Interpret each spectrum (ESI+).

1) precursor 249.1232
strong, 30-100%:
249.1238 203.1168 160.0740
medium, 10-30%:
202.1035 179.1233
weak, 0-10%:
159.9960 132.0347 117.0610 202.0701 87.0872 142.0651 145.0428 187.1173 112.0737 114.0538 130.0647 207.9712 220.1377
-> C13H17N2O3+; most likely C13H16N2O3 as [M+H]+. No structure assigned. Elutes at 0.9 min.

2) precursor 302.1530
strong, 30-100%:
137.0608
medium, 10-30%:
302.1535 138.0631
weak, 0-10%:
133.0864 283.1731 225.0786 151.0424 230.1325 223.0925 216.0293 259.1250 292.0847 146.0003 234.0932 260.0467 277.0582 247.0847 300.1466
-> Low-mass fragments fit 133.0864 C6H13O3+. Formula candidates: C13H24N3O3S+ (score 0.43, explains 40%). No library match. Elutes at 1.9 min.

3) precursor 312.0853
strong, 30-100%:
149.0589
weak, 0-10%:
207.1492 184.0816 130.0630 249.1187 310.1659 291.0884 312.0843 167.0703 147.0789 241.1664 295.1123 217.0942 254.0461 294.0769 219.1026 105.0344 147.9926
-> Formula candidates: C10H19NO8P+ (score 0.45, explains 57%). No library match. Elutes at 2.4 min.

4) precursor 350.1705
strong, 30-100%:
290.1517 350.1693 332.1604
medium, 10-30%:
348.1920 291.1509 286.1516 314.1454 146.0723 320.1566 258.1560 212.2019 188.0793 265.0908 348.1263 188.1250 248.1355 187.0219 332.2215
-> Precursor loses H2O to 332.1604. Formula candidates: C17H24N3O5+ (score 0.58, explains 54%). Top candidate: [M+H]+ of C17H23N3O5. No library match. Elutes at 2.4 min.

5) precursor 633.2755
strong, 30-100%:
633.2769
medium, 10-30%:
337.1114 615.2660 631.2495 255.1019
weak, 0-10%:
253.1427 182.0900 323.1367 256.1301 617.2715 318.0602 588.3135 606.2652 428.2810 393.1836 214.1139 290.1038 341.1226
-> Precursor loses H2O to 615.2660, HCN to 606.2652. No confident formula. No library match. Elutes at 2.5 min.

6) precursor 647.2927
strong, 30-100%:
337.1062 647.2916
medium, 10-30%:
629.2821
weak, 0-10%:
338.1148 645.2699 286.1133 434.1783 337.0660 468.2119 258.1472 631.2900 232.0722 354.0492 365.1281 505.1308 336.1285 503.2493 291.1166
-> Precursor loses H2O to 629.2821. Formula candidates: C34H42F3N2O7+ (score 0.73, explains 91%); C31H43N4O11+ (score 0.22, explains 91%). Top candidate: [M+H]+ of C34H41F3N2O7. Assuming C34H42F3N2O7+: fragment formulas: 629.2821 C34H40F3N2O6+, 338.1148 C21H15F3N+. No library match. Elutes at 2.6 min.

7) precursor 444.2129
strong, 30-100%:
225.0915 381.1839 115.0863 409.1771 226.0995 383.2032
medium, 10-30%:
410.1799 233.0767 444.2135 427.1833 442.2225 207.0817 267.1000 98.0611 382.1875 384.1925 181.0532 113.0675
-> Precursor loses H2O + NH3 to 409.1771, C2H4O2 to 384.1925. Low-mass fragments fit 115.0863 C5H11N2O+. No confident formula. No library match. Elutes at 2.7 min.

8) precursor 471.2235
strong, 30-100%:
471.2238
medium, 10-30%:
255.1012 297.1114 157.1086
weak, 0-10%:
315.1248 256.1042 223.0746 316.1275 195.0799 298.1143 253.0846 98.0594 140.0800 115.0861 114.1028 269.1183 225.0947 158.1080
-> Low-mass fragments fit 115.0861 C5H11N2O+. Formula candidates: C24H31N4O6+ (score 0.09, explains 93%). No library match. Elutes at 2.7 min.

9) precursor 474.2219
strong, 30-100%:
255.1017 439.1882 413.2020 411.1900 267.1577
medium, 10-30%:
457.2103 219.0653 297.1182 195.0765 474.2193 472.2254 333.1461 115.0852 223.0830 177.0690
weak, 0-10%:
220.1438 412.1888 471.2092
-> Tentative composition C24H32N3O7+. A better scan would help confirm this. Elutes at 2.8 min.
Peak formulas, by exact mass: 177.0690 C14H9+; 195.0765 C9H11N2O3+; 219.0653 C12H11O4+; 220.1438 C12H18N3O+; 223.0830 C11H13NO4+•; 255.1017 C16H15O3+; 411.1900 C23H27N2O5+ (CH5NO2 lost); 439.1882 C24H27N2O6+ (H2O + NH3 lost); 474.2193 C24H32N3O7+ precursor

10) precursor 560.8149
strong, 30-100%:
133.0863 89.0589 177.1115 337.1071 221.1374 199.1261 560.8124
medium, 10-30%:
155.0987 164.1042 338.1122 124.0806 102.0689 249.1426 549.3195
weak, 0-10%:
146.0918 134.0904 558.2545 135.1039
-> Low-mass fragments fit 146.0918 C5H12N3O2+, 133.0863 C6H13O3+, 89.0589 C4H9O2+. Possible markers: 133.0863 (polyethylene glycol unit), 89.0589 (polyethylene glycol unit). No confident formula. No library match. Elutes at 3.4 min.

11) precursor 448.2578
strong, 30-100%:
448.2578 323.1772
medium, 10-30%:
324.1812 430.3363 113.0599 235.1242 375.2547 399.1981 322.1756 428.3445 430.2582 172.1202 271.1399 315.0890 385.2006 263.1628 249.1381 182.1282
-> Low-mass fragments fit 113.0599 C6H9O2+. No confident formula. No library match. Elutes at 3.7 min.

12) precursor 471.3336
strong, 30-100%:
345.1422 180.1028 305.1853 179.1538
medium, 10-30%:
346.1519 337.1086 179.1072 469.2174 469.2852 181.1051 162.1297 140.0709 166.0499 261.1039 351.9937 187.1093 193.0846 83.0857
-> Tentative composition C27H43N4O3+. A better scan would help confirm this. Elutes at 3.7 min.

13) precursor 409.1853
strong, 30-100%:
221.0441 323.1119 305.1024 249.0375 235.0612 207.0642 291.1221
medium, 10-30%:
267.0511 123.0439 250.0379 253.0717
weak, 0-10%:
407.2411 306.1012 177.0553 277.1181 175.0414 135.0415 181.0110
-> C21H29O8+; most likely C21H28O8 as [M+H]+. No structure assigned. Elutes at 4.1 min.
Peak formulas, by exact mass: 123.0439 C7H7O2+; 177.0553 C10H9O3+; 207.0642 C11H11O4+; 221.0441 C11H9O5+; 253.0717 C12H13O6+; 267.0511 C12H11O7+; 291.1221 C16H19O5+; 305.1024 C16H17O6+; 323.1119 C16H19O7+ (C5H10O lost)

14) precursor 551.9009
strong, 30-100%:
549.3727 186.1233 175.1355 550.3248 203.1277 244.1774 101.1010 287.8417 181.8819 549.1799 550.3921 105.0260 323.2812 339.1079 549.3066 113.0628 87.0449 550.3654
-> Low-mass fragments fit 87.0449 C4H7O2+. No confident formula. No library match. Elutes at 7.0 min.

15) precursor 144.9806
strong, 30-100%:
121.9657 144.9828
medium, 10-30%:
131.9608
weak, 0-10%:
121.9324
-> Reads as inorganic or metal-containing ion. Elutes at 8.8 min.

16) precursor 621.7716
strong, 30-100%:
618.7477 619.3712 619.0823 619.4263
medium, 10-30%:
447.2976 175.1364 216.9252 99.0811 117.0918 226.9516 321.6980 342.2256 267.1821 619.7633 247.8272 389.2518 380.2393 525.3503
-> Low-mass fragments fit 117.0918 C6H13O2+, 99.0811 C6H11O+. No confident formula. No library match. Elutes at 9.5 min.

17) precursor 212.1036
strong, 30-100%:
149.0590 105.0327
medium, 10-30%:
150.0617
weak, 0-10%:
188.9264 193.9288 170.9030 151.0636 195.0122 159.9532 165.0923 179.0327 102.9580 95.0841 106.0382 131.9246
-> Formula candidates: C7H19NO4P+ (score 0.20, explains 39%). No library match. Elutes at 11.7 min.

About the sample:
Organism or sample type: Homo sapiens
Instrument: maXis
Material: feces
Data set: Danone fermentation study
